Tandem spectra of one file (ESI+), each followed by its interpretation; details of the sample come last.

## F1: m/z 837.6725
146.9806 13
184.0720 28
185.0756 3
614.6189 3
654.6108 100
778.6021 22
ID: Likely the lipid SM 42:1;O2 (C47H95N2O6P, [M+Na]+). Retention time: 58.5 min.
Fragment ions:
778.6021: C44H86NNaO6P+ loss of C3H9N
146.9806: C2H5NaO4P+

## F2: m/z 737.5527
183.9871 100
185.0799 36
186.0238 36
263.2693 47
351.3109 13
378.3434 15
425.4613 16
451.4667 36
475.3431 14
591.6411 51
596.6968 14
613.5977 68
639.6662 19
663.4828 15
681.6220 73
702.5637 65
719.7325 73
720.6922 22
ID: Tentative composition C42H78N2O6P+. This scan alone may not settle the call. Retention time: 58.6 min.

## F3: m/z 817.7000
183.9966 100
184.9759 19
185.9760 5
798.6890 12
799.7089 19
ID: Tentative composition C47H96N2O6P+. What was isolated is the M+2 isotope of that ion. Retention time: 58.9 min.

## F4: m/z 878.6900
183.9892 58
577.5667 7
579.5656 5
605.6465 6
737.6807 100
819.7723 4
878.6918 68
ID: Tentative composition C52H97NO7P+. Retention time: 59.0 min.

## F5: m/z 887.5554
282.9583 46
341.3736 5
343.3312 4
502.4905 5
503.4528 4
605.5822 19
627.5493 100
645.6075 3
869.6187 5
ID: C47H84O13P+; most likely C47H83O13P as [M+H]+. No structure assigned. Class: Glycerophospholipids. This scan alone may not settle the call. Retention time: 59.1 min.
Fragment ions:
627.5493: C38H75O6+
605.5822: C40H77O3+
503.4528: C30H64O3P+
341.3736: C23H49O+

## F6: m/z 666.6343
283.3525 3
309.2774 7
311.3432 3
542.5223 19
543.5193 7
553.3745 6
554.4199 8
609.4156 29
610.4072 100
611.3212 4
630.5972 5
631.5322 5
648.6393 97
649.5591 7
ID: Tentative composition C42H84NO4+. This scan alone may not settle the call. Some main peaks are unassigned, so the spectrum may be mixed. Retention time: 59.4 min.

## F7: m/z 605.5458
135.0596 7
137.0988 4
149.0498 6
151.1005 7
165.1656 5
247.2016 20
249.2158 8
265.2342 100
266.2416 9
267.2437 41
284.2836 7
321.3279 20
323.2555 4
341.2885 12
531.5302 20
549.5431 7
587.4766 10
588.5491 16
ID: Ion formula C39H73O4+; adduct and structure open. This scan alone may not settle the call. Retention time: 59.4 min.

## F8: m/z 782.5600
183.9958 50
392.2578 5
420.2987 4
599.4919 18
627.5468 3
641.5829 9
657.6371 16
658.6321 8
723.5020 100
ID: Tentative composition C42H82NNaO8P+. This scan alone may not settle the call. Some main peaks are unassigned, so the spectrum may be mixed. Retention time: 59.5 min.

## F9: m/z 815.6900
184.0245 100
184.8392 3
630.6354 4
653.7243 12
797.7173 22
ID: Tentative composition C47H96N2O6P+. This scan alone may not settle the call. Retention time: 59.5 min.

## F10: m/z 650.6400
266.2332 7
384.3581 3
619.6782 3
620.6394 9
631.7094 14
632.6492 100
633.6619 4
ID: Ion formula C42H84NO3+; adduct and structure open. This scan alone may not settle the call. Some main peaks are unassigned, so the spectrum may be mixed. Retention time: 59.6 min.

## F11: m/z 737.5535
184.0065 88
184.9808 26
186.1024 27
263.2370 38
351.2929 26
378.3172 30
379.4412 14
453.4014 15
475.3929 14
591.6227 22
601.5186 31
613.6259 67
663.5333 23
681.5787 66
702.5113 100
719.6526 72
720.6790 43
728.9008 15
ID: Tentative composition C42H78N2O6P+. This scan alone may not settle the call. Retention time: 59.7 min.

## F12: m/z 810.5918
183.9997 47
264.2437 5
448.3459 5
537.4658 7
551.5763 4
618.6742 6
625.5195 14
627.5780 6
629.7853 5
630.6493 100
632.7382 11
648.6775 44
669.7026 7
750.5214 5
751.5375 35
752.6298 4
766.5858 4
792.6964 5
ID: Tentative composition C46H85NO8P+. This scan alone may not settle the call. Retention time: 59.7 min.
Fragment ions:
630.6493: C43H84NO+
627.5780: C39H80O3P+
625.5195: C44H67NO+•
183.9997: C3H7NO6P+

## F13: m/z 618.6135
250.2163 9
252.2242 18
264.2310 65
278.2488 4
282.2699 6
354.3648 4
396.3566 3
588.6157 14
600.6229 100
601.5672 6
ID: Ion formula C41H80NO2+; adduct and structure open. This scan alone may not settle the call. Some main peaks are unassigned, so the spectrum may be mixed. Retention time: 59.7 min.

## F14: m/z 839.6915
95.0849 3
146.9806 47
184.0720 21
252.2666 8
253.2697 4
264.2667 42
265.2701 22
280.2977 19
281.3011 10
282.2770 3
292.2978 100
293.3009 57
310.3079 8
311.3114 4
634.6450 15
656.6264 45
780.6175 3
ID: Tentatively the lipid SM 42:0;O2 (C47H97N2O6P, [M+Na]+). Retention time: 59.8 min.
Fragment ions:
634.6450: C42H84NO2+
310.3079: C20H40NO+
292.2978: C20H38N+
280.2977: C19H38N+
264.2667: C18H34N+
252.2666: C17H34N+
146.9806: C2H5NaO4P+

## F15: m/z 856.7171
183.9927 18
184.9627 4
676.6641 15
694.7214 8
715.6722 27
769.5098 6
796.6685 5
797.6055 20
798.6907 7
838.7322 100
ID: Tentative composition C50H98NO9+. This scan alone may not settle the call. Some main peaks are unassigned, so the spectrum may be mixed. Retention time: 59.9 min.

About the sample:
Species: Homo sapiens
Instrument: LTQ Orbitrap Velos
Preparation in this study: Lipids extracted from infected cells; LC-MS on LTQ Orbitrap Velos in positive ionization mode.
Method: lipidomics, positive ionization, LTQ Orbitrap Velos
Strain: 2B4
Dose: MOI 5
Treatment: mock infection
Time: 24 h post-infection
Material: cells
Dataset: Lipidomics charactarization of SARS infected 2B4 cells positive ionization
